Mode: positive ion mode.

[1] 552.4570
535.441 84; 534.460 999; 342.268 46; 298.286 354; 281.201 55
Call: Best ion formula, uncertain: C33H62NO5+. A better scan would help confirm this. Retention time: 1750 s.

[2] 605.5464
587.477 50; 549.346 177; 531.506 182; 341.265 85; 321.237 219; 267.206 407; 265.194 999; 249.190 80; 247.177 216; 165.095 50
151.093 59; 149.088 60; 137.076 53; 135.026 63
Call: Best ion formula, uncertain: C39H73O4+. A better scan would help confirm this. Retention time: 1986 s.

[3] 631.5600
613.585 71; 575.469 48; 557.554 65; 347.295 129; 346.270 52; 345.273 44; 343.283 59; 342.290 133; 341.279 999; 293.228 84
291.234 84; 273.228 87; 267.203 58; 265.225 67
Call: Composition C41H75O4+; not identified further. A better scan would help confirm this. Retention time: 1828 s.

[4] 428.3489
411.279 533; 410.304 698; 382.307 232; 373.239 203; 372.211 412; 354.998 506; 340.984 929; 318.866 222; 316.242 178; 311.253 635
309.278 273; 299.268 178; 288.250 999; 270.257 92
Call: Best ion formula, uncertain: C28H46NO2+. A better scan would help confirm this. Much of the strong signal is not assigned to this ion. Retention time: 1802 s.

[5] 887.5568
869.538 65; 704.530 113; 645.618 48; 627.539 999 = C36H77NaO4P+; 605.559 177; 343.213 43; 341.279 49 = C22H38NaO+; 282.956 402
Call: C45H85NaO13P+; most likely C45H85O13P as [M+Na]+. No structure assigned. Likely class: Glycerophospholipids. A better scan would help confirm this. Retention time: 1993 s.

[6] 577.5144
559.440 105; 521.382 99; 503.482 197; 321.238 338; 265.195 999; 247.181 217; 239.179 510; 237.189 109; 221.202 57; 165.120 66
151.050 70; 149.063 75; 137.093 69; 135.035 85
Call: Composition C37H69O4+; not identified further. A better scan would help confirm this. Retention time: 1872 s.

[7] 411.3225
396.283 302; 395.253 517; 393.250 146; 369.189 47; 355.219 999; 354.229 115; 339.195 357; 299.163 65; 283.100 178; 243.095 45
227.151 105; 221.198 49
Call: Best ion formula, uncertain: C28H43O2+. A better scan would help confirm this. Much of the strong signal is not assigned to this ion. Retention time: 1910 s.

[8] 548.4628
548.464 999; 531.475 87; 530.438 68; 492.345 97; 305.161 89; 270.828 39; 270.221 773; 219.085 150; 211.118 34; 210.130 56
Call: Best ion formula, uncertain: C34H62NO4+. A better scan would help confirm this. Retention time: 1827 s.

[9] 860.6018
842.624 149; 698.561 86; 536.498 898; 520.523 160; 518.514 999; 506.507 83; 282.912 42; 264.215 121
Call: Composition C46H86NO13+; not identified further. A better scan would help confirm this. Retention time: 1941 s.

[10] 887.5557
869.592 72; 627.551 999 = C38H75O6+; 605.563 260 = C43H73O+; 341.250 43; 282.964 545
Call: C47H84O13P+; most likely C47H83O13P as [M+H]+. No structure assigned. A better scan would help confirm this. Retention time: 1799 s.

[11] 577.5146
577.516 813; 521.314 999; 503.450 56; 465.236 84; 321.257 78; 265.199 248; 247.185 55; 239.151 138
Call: Best ion formula, uncertain: C37H69O4+. A better scan would help confirm this. Much of the strong signal is not assigned to this ion. Retention time: 2000 s.

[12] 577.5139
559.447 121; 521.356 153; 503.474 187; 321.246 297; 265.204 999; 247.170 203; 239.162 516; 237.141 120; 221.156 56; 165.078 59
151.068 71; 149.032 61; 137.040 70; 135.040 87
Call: Best ion formula, uncertain: C37H69O4+. A better scan would help confirm this. Retention time: 1937 s.

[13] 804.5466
786.631 64; 619.587 157; 605.560 530 = C43H73O+; 184.011 999
Call: Best ion formula, uncertain: C46H79NO8P+. A better scan would help confirm this. Retention time: 2005 s.

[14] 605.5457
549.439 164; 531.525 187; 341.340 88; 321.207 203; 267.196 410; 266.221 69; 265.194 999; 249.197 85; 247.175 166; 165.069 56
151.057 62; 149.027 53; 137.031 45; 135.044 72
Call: Composition C39H73O4+; not identified further. A better scan would help confirm this. Retention time: 1922 s.

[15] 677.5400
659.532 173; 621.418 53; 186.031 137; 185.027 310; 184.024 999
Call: Best ion formula, uncertain: C43H74NaO4+. Another ion of the same compound would help confirm this. Much of the strong signal is not assigned to this ion. Retention time: 1925 s.

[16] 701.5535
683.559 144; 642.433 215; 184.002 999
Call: Best ion formula, uncertain: C39H78N2O6P+. A better scan would help confirm this. Retention time: 1955 s.

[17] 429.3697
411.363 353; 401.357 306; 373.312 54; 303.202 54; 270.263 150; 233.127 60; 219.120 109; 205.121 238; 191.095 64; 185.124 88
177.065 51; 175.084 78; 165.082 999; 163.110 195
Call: Composition C29H49O2+; not identified further. A better scan would help confirm this. Retention time: 1950 s.

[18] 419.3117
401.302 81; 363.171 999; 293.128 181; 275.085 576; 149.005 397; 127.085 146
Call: Composition C26H43O4+; not identified further. A better scan would help confirm this. Much of the strong signal is not assigned to this ion. Retention time: 1833 s.

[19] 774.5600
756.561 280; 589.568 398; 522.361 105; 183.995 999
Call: Best ion formula, uncertain: C42H81NO9P+. A better scan would help confirm this. Retention time: 1784 s.

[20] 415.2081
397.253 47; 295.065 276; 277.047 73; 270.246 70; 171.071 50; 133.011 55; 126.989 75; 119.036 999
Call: Best ion formula, uncertain: C24H31O6+. A better scan would help confirm this. Much of the strong signal is not assigned to this ion. Retention time: 1873 s.

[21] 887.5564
869.543 40 = C45H83NaO12P+ loss of H2O; 627.560 999; 605.547 193 = C39H73O4+; 341.285 45; 282.967 422
Call: C45H85NaO13P+; most likely C45H85O13P as [M+Na]+. No structure assigned. A better scan would help confirm this. Retention time: 1930 s.

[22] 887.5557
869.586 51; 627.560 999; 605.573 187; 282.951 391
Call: C45H85NaO13P+; most likely C45H85O13P as [M+Na]+. No structure assigned. Likely class: Glycerophospholipids. A better scan would help confirm this. Retention time: 1865 s.

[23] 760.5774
742.616 80; 606.564 297; 575.525 55; 522.352 102 = C26H53NO7P+; 507.462 69; 506.434 659; 184.035 999 = C8H8O5+•
Call: Likely the lipid PC 34:1 (C42H82NO8P, [M+H]+). Retention time: 1909 s.

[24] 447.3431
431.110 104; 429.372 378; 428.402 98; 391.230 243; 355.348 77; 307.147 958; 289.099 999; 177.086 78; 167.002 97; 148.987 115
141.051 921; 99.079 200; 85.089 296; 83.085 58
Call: Best ion formula, uncertain: C28H47O4+. Much of the strong signal is not assigned to this ion. Retention time: 1883 s.

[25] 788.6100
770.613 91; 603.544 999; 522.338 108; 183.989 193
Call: Best ion formula, uncertain: C44H87NO8P+. Likely class: Glycerophospholipids. Retention time: 1933 s.

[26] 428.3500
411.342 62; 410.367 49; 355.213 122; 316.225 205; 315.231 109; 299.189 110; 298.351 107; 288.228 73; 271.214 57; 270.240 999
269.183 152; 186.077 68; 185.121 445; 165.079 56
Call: Best ion formula, uncertain: C28H46NO2+. A better scan would help confirm this. Retention time: 1960 s.

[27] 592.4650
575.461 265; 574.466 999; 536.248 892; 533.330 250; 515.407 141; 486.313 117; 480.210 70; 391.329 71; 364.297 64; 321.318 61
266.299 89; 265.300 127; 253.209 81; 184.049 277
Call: Composition C32H67NO6P+; not identified further. A better scan would help confirm this. Retention time: 1895 s.

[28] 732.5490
715.595 47; 714.545 383; 702.428 118; 591.544 124 = C35H76O4P+; 578.622 87; 522.367 52; 494.348 85; 394.330 46 = C24H44NO3+; 183.993 999
Call: Best ion formula, uncertain: C40H79NO8P+. A better scan would help confirm this. Retention time: 1814 s.

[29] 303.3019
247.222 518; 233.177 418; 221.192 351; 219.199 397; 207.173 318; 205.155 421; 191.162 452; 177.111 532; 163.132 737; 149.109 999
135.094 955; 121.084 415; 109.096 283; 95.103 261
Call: Composition C22H39+; not identified further. A better scan would help confirm this. Much of the strong signal is not assigned to this ion. Retention time: 1746 s.

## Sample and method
Organism or sample type: Homo sapiens
Instrument: LTQ Orbitrap Velos
Preparation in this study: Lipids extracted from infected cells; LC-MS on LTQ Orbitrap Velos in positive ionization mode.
Treatment: mock infection
Strain: 2B4
Dose: MOI 5
Method: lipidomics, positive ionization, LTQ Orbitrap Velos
Time: 60 h post-infection
Material: cells
Dataset: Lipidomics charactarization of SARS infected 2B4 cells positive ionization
Tags: proteomics
MassIVE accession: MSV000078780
